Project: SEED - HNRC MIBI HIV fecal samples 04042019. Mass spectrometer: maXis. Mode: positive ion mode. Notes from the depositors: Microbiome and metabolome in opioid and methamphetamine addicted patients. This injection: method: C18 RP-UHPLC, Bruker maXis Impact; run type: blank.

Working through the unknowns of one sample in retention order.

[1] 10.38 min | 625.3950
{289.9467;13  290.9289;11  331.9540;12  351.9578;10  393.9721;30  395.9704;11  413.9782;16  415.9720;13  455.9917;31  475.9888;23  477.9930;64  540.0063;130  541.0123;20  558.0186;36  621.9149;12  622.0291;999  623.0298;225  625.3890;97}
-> Ion formula probably C32H58NaO10+. This ion alone may not settle the call. Much of the strong signal is not assigned to this ion.

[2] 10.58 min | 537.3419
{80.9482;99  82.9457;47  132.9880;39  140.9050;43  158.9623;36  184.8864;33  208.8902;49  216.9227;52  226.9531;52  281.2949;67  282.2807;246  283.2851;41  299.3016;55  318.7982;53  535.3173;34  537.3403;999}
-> Ion formula probably C28H50NaO8+. This ion alone may not settle the call.

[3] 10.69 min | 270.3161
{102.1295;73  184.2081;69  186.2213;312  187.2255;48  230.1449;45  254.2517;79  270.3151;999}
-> The ion is C18H40N+. A better scan would help confirm this.

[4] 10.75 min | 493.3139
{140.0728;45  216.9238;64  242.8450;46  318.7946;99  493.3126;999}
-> The ion is C26H46NaO7+. This ion alone may not settle the call.

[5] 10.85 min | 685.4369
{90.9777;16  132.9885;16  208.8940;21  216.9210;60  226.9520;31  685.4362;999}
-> The ion is C42H63NaO4P+. This ion alone may not settle the call.

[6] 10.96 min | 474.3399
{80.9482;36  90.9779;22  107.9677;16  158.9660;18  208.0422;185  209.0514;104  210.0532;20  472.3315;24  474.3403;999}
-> Ranked ion formulas (unconfirmed): C23H49NNaO7+ (71% of fragment height).

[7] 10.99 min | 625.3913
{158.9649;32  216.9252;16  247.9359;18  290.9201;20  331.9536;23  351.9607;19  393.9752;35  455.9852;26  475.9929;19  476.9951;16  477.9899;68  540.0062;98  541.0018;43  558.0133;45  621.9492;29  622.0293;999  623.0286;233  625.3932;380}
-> The ion is C32H58NaO10+. This ion alone may not settle the call. Much of the strong signal is not assigned to this ion.

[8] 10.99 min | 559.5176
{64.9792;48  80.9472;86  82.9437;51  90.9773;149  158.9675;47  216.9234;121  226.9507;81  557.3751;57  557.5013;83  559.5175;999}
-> Likely inorganic or metal-containing ion. (p = 0.80)

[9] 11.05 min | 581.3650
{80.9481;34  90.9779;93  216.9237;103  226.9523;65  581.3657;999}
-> The ion is C30H54NaO9+. This ion alone may not settle the call.

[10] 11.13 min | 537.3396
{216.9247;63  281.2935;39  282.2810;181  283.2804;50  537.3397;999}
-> Ion formula probably C28H50NaO8+. This ion alone may not settle the call.

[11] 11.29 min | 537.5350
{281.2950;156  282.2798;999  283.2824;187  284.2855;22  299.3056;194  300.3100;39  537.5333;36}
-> [M+H]+ of C34H68N2O2; a weak lead is N-[2-(hexadecanoylamino)ethyl]hexadecanamide, CCCCCCCCCCCCCCCC(=O)NCCNC(=O)CCCCCCCCCCCCCCC or something close to it. Class: Fatty Acyls. (p = 0.68).
Assigned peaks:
- 281.2950 = C18H37N2+
- 282.2798 = C18H36NO+
- 299.3056 = C18H39N2O+
- 537.5333 = C34H69N2O2+ (precursor)
Possible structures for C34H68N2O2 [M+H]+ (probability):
- 68% N-[2-(hexadecanoylamino)ethyl]hexadecanamide, CCCCCCCCCCCCCCCC(=O)NCCNC(=O)CCCCCCCCCCCCCCC
- 32% something else

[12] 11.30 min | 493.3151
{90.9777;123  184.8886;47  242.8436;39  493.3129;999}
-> Tentatively CC(C)(C)CC(C)(C)c1ccc(OCCOCCOCCOCCOCCOCCO)cc1 (C26H46O7, [M+Na]+). This ion alone may not settle the call. (p = 0.55).
Assigned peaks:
- 90.9777 = C3NaO2+
- 493.3129 = C26H46NaO7+ (precursor)

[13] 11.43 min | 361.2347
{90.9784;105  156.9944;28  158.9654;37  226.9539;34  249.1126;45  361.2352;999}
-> Ion formula probably C20H34NaO4+.

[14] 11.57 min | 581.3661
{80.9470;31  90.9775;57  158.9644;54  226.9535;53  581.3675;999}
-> The ion is C30H54NaO9+. This ion alone may not settle the call.

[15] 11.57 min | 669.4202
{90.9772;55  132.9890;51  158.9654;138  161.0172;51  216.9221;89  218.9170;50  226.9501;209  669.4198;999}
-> The ion is C34H62NaO11+. This ion alone may not settle the call.

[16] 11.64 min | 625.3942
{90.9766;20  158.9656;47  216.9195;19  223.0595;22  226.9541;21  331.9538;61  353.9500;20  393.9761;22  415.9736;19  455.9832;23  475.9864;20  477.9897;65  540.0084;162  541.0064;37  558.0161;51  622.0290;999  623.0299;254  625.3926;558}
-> The ion is C32H58NaO10+. This ion alone may not settle the call. Much of the strong signal is not assigned to this ion.

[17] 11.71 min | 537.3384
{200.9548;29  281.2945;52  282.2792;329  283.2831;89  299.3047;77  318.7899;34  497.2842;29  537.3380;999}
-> Ion formula probably C28H50NaO8+. This ion alone may not settle the call.

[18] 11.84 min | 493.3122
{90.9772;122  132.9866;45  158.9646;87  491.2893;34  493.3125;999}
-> The ion is C26H46NaO7+. This ion alone may not settle the call.

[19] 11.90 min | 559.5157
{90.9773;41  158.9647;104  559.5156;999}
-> Likely inorganic or metal-containing ion. A better scan would help confirm this. (p = 0.78)

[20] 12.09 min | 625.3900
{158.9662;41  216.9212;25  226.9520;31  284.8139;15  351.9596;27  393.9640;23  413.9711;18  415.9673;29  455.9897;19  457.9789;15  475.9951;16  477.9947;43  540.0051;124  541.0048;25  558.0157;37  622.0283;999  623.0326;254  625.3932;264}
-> The ion is C32H58NaO10+. This ion alone may not settle the call. Much of the strong signal is not assigned to this ion.

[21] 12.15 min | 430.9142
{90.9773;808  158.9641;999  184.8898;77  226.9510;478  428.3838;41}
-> Likely inorganic or metal-containing ion. (p = 0.80)

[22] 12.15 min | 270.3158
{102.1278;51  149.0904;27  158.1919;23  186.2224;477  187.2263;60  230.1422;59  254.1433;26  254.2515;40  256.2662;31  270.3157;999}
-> The ion is C18H40N+. Class: Organonitrogen compounds. A better scan would help confirm this. (p = 0.97).
Assigned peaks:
- 102.1278 = C6H16N+ (loss of C12H24)
- 186.2224 = C12H28N+ (loss of C6H12)
- 270.3157 = C18H40N+ (precursor)

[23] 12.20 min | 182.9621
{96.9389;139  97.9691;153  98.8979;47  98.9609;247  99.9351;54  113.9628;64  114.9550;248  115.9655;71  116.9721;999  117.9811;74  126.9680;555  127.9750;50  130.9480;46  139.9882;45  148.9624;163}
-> Likely inorganic or metal-containing ion. (p = 0.80)

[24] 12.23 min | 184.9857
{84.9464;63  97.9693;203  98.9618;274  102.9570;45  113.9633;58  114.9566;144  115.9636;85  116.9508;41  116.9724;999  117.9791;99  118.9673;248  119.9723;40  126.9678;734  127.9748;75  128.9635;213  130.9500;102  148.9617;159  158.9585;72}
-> Likely inorganic or metal-containing ion. (p = 0.80)

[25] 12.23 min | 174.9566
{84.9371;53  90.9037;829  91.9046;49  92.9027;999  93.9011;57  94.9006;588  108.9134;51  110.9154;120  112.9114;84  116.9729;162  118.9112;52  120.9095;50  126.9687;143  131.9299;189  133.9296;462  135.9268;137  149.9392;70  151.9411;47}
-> Likely inorganic or metal-containing ion. (p = 0.80)
